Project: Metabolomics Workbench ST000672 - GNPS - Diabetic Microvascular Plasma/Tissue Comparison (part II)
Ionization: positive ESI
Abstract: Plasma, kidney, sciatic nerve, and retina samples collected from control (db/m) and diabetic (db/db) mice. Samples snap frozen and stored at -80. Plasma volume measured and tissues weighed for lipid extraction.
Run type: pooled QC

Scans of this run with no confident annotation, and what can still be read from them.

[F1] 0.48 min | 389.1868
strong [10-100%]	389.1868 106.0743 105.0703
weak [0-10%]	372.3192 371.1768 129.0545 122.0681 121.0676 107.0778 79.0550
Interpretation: Neutral losses: H2O to 371.1768. Low-mass fragments fit 105.0703 C8H9+, 79.0550 C6H7+. Formula: undetermined. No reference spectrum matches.

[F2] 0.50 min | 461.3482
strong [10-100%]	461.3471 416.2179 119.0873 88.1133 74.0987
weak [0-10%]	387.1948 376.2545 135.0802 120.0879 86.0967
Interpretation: Low-mass fragments fit 88.1133 C5H14N+, 86.0967 C5H12N+. Formula: undetermined. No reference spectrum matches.

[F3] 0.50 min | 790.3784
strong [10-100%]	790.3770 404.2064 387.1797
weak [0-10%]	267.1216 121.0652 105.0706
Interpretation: Tentative composition C44H56NO12+. This ion alone may not settle the call. (p = 0.62).
Fragment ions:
m/z 105.0706 C8H9+
m/z 267.1216 C14H19O5+
m/z 387.1797 C22H27O6+
m/z 404.2064 C22H30NO6+
m/z 790.3770 precursor

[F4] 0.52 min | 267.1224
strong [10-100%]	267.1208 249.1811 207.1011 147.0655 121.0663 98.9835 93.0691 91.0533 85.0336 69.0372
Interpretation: Composition C14H19O5+; not identified further. This scan alone may not settle the call.

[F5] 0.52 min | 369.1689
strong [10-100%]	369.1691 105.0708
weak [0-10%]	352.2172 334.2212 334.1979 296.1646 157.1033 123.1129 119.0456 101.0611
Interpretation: Tentative composition C20H26NaO5+. This scan alone may not settle the call. (p = 0.86).
Fragment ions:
m/z 105.0708 C8H9+
m/z 119.0456 C6H8NaO+
m/z 369.1691 precursor

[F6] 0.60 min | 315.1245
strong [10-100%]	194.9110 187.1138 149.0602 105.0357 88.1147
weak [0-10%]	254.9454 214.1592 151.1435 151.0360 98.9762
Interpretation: C18H19O5+; most likely C18H18O5 as [M+H]+. No structure assigned. This scan alone may not settle the call. (p = 0.70).
Fragment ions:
m/z 149.0602 C9H9O2+ loss of C9H10O3
Possible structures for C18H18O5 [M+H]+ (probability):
30% Diethylene glycol dibenzoate, O=C(OCCOCCOC(=O)c1ccccc1)c1ccccc1
70% none of these

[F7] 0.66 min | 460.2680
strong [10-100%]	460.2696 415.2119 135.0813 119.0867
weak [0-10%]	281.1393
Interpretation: Tentative composition C26H38NO6+. (p = 0.59).
Fragment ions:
m/z 119.0867 C9H11+
m/z 135.0813 C9H11O+
m/z 281.1393 C15H21O5+ loss of C11H17NO
m/z 415.2119 C24H31O6+ loss of C2H7N
m/z 460.2696 precursor

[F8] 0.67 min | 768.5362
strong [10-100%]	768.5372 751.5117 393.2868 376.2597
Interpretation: Tentative composition C42H70N7O6+. This ion alone may not settle the call. (p = 0.71).
Fragment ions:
m/z 376.2597 C21H34N3O3+
m/z 393.2868 C21H37N4O3+
m/z 751.5117 C42H67N6O6+ loss of NH3
m/z 768.5372 precursor

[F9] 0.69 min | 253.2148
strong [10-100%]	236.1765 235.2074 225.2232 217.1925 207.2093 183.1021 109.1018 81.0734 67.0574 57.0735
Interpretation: Neutral losses: CH2O2 to 207.2093. Low-mass fragments fit 109.1018 C8H13+. Formula: undetermined. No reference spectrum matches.

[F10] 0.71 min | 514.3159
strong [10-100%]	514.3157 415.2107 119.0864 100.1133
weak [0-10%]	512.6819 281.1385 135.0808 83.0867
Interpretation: Low-mass fragments fit 119.0864 C9H11+, 100.1133 C6H14N+, 83.0867 C6H11+. Candidate ion formulas, none certain: C30H44NO6+ (91% of fragment height). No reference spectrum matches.

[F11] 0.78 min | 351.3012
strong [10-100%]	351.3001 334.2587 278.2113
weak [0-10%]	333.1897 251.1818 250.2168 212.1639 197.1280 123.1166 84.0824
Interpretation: Tentative composition C21H39N2O2+. This scan alone may not settle the call. (p = 0.62).
Fragment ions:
m/z 123.1166 C9H15+
m/z 197.1280 C10H17N2O2+ loss of C11H22
m/z 212.1639 C12H22NO2+ loss of C9H17N
m/z 250.2168 C16H28NO+ loss of C5H11NO
m/z 278.2113 C17H28NO2+ loss of C4H11N
m/z 351.3001 precursor
Possible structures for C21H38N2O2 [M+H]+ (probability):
12% CCCCCCCCC1CC(=O)N(C2CC(C)(C)NC(C)(C)C2)C1=O
3% CCC1C(=O)N(C2CC(C)(C)NC(C)(C)C2)C(=O)C1C(C)(CC)CC
85% none of these

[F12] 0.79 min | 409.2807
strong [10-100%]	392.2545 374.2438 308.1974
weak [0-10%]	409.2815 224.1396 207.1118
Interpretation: Tentative composition C21H37N4O4+. (p = 0.89).
Fragment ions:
m/z 207.1118 C11H15N2O2+
m/z 224.1396 C11H18N3O2+ loss of C10H19NO2
m/z 308.1974 C16H26N3O3+ loss of C5H11NO
m/z 374.2438 C21H32N3O3+ loss of H2O + NH3
m/z 392.2545 C21H34N3O4+ loss of NH3
m/z 409.2815 precursor
Possible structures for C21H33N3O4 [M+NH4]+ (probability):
17% CC(C)(C)C(=O)Nc1cc(NC(=O)C(C)(C)C)c(O)c(NC(=O)C(C)(C)C)c1 (in silico)
83% none of these

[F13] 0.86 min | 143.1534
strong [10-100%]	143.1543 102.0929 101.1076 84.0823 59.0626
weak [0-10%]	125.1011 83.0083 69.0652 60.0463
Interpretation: Tentative composition C8H19N2+. The call may need more than this one scan.

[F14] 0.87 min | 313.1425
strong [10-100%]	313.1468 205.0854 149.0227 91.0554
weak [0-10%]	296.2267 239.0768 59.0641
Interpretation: Likely Benzyl butyl phthalate, CCCCOC(=O)c1ccccc1C(=O)OCc1ccccc1 or a close isomer (C19H20O4, [M+H]+). Likely class: Benzene and substituted derivatives. (p = 0.80).
Fragment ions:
m/z 91.0554 C7H7+
m/z 149.0227 C8H5O3+ loss of C11H16O
m/z 205.0854 C12H13O3+ loss of C7H8O
m/z 313.1468 precursor
Possible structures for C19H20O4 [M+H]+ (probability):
44% Benzyl butyl phthalate, CCCCOC(=O)c1ccccc1C(=O)OCc1ccccc1
56% none of these

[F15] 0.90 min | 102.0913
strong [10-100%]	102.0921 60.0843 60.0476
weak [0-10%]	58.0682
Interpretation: Tentative composition C5H12NO+.

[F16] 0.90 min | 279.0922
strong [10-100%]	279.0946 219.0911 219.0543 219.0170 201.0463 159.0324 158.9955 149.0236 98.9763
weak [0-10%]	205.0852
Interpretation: Composition C18H16OP+; not identified further. Much of the strong signal is not assigned to this ion.

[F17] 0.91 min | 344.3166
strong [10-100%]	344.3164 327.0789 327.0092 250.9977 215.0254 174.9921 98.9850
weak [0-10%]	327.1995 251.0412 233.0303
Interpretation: Tentative composition C20H42NO3+. Much of the strong signal is not assigned to this ion.

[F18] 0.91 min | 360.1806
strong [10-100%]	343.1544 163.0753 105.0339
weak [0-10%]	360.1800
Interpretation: Tentatively Di(propylene glycol) dibenzoate, CC(COCC(C)OC(=O)c1ccccc1)OC(=O)c1ccccc1 or a related isomer (C20H22O5, [M+NH4]+). (p = 0.58).
Fragment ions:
m/z 105.0339 C7H5O+
m/z 163.0753 C10H11O2+ loss of C10H15NO3
m/z 343.1544 C20H23O5+ loss of NH3
m/z 360.1800 precursor
Possible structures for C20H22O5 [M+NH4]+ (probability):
40% Di(propylene glycol) dibenzoate, CC(COCC(C)OC(=O)c1ccccc1)OC(=O)c1ccccc1
8% 3-(3-benzoyloxypropoxy)propyl benzoate, O=C(OCCCOCCCOC(=O)c1ccccc1)c1ccccc1
4% 2-(2-benzoyloxypropoxy)propyl benzoate, CC(COC(=O)c1ccccc1)OCC(C)OC(=O)c1ccccc1
3% 2-(1-benzoyloxypropan-2-yloxy)propyl benzoate, CC(COC(=O)c1ccccc1)OC(C)COC(=O)c1ccccc1
45% none of these

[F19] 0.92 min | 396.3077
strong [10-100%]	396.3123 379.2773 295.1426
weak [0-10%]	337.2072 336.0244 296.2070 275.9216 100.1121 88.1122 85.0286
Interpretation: Low-mass fragments fit 100.1121 C6H14N+, 88.1122 C5H14N+, 85.0286 C4H5O2+. Formula: undetermined. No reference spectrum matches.

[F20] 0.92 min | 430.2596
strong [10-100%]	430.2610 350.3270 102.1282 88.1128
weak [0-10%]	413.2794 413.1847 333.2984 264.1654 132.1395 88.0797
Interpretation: Low-mass fragments fit 132.1395 C7H18NO+, 102.1282 C6H16N+, 88.1128 C5H14N+. Formula: undetermined. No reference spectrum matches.

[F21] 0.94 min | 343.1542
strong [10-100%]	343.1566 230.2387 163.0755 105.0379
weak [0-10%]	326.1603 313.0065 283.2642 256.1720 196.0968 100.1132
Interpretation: Likely Di(propylene glycol) dibenzoate, CC(COCC(C)OC(=O)c1ccccc1)OC(=O)c1ccccc1 or a close isomer (C20H22O5, [M+H]+). This scan alone may not settle the call. (p = 0.71).
Fragment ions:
m/z 163.0755 C10H11O2+ loss of C10H12O3
m/z 343.1566 precursor
Possible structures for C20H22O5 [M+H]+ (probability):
47% Di(propylene glycol) dibenzoate, CC(COCC(C)OC(=O)c1ccccc1)OC(=O)c1ccccc1
7% 3-(3-benzoyloxypropoxy)propyl benzoate, O=C(OCCCOCCCOC(=O)c1ccccc1)c1ccccc1
7% 2-(2-benzoyloxypropoxy)propyl benzoate, CC(COC(=O)c1ccccc1)OCC(C)OC(=O)c1ccccc1
39% none of these

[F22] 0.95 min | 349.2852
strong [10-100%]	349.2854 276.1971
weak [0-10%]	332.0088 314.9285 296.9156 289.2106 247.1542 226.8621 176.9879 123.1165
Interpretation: C21H37N2O2+; most likely C21H36N2O2 as [M+H]+. No structure assigned. This scan alone may not settle the call. (p = 0.89).
Fragment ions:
m/z 123.1165 C9H15+
m/z 276.1971 C17H26NO2+ loss of C4H11N
m/z 349.2854 precursor

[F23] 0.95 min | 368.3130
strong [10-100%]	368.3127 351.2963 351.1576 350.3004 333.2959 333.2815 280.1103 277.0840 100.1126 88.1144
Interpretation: Low-mass fragments fit 100.1126 C6H14N+. Formula: undetermined. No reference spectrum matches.

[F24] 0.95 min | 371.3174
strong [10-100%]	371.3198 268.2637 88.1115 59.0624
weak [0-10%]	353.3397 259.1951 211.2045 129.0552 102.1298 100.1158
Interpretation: Tentative composition C22H43O4+. The call may need more than this one scan. Much of the strong signal is not assigned to this ion.

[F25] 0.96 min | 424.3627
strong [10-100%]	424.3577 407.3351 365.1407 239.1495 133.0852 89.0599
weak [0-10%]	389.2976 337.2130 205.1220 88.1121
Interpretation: Low-mass fragments fit 89.0599 C4H9O2+, 88.1121 C5H14N+. Often a marker: 89.0599 (polyethylene glycol unit); isomers are possible. Formula: undetermined. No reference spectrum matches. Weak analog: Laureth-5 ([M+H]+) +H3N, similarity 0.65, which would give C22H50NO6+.

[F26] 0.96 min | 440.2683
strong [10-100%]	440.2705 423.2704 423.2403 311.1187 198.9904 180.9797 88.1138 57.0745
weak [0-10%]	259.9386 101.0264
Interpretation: [M+NH4]+ of C20H38O7S, probably Docusate, CCCCC(CC)COC(=O)CC(C(=O)OCC(CC)CCCC)S(=O)(=O)O. Likely class: Fatty Acyls. (p = 0.75).
Fragment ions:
m/z 180.9797 C4H5O6S+
m/z 198.9904 C4H7O7S+
m/z 423.2403 C20H39O7S+ loss of NH3
m/z 440.2705 precursor
Possible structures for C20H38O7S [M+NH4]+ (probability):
75% Docusate, CCCCC(CC)COC(=O)CC(C(=O)OCC(CC)CCCC)S(=O)(=O)O
4% 1,4-dioctoxy-1,4-dioxobutane-2-sulfonic acid, CCCCCCCCOC(=O)CC(C(=O)OCCCCCCCC)S(=O)(=O)O
21% none of these

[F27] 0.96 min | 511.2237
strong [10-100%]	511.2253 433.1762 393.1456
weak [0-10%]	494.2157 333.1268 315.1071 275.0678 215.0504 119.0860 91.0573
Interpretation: Neutral losses: C6H6 to 433.1762. Low-mass fragments fit 119.0860 C9H11+. Formula: undetermined. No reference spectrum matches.

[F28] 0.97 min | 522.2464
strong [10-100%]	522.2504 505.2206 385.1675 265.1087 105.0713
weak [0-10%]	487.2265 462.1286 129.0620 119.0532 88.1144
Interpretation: Neutral losses: NH3 to 505.2206. Formula: undetermined. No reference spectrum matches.

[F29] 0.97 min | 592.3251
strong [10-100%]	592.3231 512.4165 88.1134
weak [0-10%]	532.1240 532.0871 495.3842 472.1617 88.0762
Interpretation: Low-mass fragments fit 88.1134 C5H14N+, 88.0762 C4H10NO+. Formula: undetermined. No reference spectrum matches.

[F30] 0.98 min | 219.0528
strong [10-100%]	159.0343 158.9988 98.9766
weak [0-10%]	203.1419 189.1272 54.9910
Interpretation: Reads as metal adduct ion. (p = 0.60)

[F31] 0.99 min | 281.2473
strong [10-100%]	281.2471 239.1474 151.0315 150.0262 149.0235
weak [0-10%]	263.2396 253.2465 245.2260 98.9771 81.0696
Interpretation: Neutral losses: 2 H2O to 245.2260. Low-mass fragments fit 81.0696 C6H9+. Formula: undetermined. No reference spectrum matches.

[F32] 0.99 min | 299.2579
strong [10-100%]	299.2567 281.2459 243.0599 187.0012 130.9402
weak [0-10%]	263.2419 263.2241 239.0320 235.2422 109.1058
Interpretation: C18H35O3+; most likely C18H34O3 as [M+H]+. No structure assigned. This scan alone may not settle the call. (p = 0.77).
Fragment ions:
m/z 235.2422 C17H31+ loss of CH2O2 + H2O
m/z 281.2459 C18H33O2+ loss of H2O
m/z 299.2567 precursor
Possible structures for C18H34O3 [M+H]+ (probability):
12% 10-Oxooctadecanoic acid, CCCCCCCCC(=O)CCCCCCCCC(=O)O
6% 12-Oxooctadecanoic acid, CCCCCCC(=O)CCCCCCCCCCC(=O)O
3% 4-Oxooctadecanoic acid, CCCCCCCCCCCCCCC(=O)CCC(=O)O
79% none of these

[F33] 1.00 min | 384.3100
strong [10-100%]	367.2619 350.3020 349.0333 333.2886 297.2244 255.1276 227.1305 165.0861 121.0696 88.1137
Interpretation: Tentative composition C22H42NO4+.

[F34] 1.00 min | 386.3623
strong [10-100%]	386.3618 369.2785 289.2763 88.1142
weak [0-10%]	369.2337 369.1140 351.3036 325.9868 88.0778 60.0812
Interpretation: Tentative composition C23H48NO3+. This scan alone may not settle the call.
